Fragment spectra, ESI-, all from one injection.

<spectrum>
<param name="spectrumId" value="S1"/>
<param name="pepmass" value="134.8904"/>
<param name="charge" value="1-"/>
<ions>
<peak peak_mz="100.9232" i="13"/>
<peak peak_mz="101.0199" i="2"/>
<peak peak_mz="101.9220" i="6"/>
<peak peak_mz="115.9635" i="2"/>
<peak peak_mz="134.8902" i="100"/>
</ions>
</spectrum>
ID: Likely inorganic or metal-containing ion. A better scan would help confirm this. Confidence 0.77. Eluted at 19.3 min. Collision energy 8.

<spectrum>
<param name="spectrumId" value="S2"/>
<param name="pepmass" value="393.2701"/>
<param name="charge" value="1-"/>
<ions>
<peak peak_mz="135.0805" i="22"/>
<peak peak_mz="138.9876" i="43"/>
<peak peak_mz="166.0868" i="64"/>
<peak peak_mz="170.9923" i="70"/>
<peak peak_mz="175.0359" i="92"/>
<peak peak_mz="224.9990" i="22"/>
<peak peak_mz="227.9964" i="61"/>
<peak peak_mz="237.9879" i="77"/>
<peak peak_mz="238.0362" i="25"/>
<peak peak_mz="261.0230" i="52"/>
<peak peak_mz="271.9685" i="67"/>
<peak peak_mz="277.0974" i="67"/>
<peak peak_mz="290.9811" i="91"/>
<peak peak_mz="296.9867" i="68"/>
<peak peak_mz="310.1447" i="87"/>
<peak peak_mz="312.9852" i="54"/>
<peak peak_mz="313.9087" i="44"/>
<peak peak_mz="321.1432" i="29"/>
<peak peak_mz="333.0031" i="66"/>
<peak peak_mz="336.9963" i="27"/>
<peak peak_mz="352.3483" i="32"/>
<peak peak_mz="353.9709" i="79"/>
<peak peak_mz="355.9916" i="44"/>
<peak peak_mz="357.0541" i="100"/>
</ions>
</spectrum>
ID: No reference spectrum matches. Formula: undetermined. By mass alone: 166.0868 C9H12NO2-, 135.0805 C9H11O-. Eluted at 19.2 min. Collision energy 29.

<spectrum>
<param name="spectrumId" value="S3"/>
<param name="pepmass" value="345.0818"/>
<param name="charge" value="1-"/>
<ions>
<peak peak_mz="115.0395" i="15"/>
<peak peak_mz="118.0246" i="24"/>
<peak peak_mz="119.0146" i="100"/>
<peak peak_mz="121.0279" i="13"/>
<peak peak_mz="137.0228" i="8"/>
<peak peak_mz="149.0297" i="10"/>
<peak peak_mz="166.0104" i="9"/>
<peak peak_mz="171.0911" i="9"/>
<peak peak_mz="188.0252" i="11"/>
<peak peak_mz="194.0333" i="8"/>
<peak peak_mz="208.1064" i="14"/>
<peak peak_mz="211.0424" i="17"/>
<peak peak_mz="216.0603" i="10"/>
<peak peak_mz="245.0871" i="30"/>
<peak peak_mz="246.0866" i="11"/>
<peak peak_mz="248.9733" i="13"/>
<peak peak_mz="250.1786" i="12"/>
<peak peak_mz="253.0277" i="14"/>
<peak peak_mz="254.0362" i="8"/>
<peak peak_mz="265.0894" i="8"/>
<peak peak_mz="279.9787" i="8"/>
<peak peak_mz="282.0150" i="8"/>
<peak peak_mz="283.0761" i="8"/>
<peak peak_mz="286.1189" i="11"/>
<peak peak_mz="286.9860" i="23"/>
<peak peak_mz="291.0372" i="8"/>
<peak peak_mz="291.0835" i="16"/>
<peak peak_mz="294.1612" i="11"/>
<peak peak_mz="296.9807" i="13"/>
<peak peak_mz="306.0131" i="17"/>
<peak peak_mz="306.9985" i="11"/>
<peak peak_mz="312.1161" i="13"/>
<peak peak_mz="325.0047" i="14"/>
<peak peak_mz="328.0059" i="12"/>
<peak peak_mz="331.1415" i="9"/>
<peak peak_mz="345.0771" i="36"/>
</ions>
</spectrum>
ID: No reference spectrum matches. Formula: undetermined. By mass alone: 115.0395 C5H7O3-. Eluted at 19.6 min. Collision energy 25.

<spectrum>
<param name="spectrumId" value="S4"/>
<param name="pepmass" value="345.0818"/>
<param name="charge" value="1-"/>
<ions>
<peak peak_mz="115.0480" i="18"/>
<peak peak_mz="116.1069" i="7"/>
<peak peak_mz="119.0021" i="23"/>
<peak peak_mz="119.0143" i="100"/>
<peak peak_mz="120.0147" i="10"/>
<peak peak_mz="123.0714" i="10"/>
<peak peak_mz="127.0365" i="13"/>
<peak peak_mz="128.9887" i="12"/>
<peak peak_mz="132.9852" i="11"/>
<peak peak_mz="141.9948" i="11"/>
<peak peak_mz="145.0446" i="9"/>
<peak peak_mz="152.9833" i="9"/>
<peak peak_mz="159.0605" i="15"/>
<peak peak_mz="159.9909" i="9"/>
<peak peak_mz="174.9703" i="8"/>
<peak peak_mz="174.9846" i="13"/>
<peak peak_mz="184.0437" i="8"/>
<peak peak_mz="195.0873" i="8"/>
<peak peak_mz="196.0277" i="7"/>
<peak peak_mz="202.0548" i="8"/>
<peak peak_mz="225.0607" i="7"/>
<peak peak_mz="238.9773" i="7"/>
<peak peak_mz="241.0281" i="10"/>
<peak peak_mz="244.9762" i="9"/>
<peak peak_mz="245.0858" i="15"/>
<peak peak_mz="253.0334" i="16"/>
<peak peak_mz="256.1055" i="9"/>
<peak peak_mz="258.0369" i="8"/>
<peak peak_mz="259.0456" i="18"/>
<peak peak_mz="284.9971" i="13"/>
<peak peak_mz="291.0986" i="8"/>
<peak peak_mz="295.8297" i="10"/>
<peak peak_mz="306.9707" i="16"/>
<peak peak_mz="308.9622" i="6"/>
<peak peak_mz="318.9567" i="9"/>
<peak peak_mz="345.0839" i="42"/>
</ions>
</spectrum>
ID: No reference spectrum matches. Formula: undetermined. Eluted at 17.3 min. Collision energy 25.

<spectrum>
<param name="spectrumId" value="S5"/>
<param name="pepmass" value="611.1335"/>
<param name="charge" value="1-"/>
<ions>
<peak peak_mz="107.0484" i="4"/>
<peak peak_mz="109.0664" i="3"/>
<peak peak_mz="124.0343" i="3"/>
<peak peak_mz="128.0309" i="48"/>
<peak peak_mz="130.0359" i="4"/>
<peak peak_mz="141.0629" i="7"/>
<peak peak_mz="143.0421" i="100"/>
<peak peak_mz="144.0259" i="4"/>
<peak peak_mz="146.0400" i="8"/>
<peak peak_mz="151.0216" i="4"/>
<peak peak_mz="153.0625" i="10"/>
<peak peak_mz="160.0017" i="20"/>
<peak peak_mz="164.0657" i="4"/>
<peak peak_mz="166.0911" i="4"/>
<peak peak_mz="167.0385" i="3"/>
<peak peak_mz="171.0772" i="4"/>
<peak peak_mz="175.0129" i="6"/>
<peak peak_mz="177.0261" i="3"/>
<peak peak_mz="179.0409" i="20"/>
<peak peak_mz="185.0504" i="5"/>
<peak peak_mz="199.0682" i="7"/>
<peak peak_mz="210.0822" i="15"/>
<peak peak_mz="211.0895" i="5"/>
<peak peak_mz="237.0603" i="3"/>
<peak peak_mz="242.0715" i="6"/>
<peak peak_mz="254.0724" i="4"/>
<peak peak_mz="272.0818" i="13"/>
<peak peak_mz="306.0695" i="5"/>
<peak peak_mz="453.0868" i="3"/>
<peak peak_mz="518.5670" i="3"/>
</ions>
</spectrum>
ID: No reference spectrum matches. Formula: undetermined. Eluted at 10.7 min. Collision energy 46.

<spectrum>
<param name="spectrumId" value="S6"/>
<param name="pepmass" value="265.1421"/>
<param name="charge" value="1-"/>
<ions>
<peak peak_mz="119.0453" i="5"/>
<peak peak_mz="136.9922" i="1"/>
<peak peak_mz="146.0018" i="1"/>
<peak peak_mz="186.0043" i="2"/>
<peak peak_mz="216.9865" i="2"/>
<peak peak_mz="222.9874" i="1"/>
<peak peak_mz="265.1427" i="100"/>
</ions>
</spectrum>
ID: Tentative composition C15H21O4-. Eluted at 21.6 min. Collision energy 19.

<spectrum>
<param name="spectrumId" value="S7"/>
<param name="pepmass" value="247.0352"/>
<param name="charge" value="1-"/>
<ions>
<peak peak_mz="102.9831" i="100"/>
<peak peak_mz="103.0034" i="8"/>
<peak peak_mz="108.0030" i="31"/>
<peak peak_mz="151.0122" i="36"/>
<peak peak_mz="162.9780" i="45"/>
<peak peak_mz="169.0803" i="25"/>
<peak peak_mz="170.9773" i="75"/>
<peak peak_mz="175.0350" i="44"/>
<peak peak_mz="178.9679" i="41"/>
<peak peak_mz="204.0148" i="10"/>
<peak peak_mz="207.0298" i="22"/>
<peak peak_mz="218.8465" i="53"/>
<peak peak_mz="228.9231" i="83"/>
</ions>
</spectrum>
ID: Tentative composition C11H7N2O5-. A better scan would help confirm this. Some main peaks are unassigned, so the spectrum may be mixed. Eluted at 15.0 min. Collision energy 17.3.

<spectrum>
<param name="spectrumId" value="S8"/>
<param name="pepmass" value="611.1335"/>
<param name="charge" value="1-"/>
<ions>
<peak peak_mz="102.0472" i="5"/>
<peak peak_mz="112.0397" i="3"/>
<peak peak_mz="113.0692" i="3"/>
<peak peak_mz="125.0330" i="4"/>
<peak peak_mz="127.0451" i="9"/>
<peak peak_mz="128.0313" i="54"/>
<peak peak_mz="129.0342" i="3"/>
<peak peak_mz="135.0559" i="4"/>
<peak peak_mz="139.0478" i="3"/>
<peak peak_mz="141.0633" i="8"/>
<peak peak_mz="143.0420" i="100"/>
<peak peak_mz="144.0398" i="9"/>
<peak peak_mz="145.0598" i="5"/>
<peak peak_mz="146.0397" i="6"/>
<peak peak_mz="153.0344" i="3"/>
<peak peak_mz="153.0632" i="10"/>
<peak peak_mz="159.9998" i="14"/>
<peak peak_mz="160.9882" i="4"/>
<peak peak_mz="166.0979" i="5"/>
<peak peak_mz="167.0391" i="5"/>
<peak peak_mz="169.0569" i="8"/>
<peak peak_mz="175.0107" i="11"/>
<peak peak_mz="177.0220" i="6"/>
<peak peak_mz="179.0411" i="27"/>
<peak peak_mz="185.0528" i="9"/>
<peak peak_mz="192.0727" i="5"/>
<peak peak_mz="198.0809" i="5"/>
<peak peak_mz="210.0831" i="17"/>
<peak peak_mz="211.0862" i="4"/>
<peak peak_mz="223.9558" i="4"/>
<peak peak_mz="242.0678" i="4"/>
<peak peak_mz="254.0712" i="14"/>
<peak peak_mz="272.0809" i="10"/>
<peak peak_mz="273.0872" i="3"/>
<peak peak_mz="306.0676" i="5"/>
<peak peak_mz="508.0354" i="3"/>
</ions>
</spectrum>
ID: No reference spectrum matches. Formula: undetermined. Eluted at 11.8 min. Collision energy 46.

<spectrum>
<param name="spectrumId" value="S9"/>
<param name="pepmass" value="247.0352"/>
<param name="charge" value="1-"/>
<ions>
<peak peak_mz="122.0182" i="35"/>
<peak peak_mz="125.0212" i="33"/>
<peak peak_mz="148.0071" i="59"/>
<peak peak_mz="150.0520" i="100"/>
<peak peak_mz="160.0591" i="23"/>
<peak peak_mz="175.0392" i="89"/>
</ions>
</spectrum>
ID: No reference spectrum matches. Ranked ion formulas (unconfirmed): C10H12ClO5- (score 0.23, explains 62%). Eluted at 19.0 min. Collision energy 17.3.

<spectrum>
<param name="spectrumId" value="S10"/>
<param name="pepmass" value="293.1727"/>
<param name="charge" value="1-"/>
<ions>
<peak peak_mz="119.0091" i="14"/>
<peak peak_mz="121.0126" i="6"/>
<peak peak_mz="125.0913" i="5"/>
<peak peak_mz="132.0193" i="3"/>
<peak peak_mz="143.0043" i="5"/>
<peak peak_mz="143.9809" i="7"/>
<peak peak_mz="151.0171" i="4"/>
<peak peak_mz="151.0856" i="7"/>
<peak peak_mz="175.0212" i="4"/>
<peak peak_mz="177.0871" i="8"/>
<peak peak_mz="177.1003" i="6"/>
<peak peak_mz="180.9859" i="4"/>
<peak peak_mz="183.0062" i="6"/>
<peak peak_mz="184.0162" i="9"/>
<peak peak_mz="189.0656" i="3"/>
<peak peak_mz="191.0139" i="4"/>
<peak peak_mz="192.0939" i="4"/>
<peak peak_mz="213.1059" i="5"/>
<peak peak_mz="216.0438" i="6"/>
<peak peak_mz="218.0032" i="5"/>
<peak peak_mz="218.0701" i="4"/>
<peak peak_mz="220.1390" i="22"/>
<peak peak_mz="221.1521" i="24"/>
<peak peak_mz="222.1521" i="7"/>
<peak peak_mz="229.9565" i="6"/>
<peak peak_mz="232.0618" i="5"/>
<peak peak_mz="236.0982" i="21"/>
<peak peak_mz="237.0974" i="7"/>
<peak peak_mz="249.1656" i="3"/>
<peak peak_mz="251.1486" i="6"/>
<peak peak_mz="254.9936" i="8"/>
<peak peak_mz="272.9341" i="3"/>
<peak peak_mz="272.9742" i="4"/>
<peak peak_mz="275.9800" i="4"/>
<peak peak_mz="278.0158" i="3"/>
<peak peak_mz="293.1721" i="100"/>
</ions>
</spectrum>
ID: Composition C17H25O4-; not identified further. A better scan would help confirm this. Eluted at 17.1 min. Collision energy 21.

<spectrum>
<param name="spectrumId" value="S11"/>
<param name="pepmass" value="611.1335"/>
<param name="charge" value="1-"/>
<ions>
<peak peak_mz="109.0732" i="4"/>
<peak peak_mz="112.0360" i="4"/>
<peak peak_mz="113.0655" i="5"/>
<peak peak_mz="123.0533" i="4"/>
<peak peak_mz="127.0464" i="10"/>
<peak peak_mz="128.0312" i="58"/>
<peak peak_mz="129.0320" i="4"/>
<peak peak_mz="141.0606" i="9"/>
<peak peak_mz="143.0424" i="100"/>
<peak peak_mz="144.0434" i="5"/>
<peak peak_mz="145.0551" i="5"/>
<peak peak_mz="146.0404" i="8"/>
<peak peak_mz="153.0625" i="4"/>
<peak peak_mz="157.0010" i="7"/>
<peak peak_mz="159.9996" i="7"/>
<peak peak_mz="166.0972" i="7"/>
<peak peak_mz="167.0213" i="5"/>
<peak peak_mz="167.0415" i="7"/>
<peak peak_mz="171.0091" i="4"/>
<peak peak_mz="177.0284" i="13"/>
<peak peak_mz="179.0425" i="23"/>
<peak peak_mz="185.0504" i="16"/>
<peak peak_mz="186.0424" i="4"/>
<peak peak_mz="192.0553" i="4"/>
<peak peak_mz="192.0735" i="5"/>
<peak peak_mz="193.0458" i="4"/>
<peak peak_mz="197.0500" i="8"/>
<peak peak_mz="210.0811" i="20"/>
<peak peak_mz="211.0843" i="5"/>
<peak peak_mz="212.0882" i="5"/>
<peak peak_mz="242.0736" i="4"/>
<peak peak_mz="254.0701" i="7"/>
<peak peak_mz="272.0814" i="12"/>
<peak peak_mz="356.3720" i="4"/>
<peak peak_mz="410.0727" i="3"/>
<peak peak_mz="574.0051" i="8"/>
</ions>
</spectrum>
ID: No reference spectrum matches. Formula: undetermined. Eluted at 12.3 min. Collision energy 46.

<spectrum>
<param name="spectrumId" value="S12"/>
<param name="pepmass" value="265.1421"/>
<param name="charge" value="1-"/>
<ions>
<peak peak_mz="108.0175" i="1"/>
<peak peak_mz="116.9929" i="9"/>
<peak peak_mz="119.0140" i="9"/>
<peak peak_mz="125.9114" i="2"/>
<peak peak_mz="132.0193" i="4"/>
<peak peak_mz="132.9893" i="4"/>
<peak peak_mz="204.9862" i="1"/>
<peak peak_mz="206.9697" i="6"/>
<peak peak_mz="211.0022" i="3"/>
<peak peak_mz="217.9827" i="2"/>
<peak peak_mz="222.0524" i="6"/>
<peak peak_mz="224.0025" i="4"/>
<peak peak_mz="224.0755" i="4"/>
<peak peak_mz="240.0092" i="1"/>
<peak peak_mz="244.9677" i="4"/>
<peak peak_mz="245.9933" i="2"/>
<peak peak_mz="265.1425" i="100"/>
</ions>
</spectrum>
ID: Tentative composition C15H21O4-. Eluted at 19.8 min. Collision energy 19.

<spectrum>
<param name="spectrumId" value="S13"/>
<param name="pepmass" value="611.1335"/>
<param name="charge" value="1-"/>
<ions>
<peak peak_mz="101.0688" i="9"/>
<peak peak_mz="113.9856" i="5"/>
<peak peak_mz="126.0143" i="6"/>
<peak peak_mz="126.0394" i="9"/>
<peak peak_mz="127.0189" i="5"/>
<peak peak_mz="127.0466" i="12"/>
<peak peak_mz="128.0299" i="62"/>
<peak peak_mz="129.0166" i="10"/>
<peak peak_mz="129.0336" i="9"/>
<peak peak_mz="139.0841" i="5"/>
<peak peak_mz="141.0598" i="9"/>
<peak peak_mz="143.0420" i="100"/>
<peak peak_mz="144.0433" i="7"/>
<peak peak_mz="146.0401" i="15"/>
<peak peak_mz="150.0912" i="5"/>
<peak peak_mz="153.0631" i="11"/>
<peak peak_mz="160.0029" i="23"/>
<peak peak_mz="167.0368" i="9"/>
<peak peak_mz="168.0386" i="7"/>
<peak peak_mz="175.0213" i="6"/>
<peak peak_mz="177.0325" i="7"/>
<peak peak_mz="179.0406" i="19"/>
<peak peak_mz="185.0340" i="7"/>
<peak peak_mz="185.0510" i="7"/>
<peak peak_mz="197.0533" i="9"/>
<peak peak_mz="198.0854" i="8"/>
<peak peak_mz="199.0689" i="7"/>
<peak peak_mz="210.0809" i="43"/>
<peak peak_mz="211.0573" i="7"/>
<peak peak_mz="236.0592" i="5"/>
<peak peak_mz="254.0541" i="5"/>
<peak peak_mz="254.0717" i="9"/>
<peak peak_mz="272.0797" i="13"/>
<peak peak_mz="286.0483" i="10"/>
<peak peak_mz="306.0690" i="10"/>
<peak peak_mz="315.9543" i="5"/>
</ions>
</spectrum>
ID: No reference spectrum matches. Formula: undetermined. Eluted at 9.9 min. Collision energy 46.

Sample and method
Organism or sample type: Homo sapiens
MS platform: Agilent 6550 QTOF
Method: HILIC negative mode
Material: follicular fluid
Run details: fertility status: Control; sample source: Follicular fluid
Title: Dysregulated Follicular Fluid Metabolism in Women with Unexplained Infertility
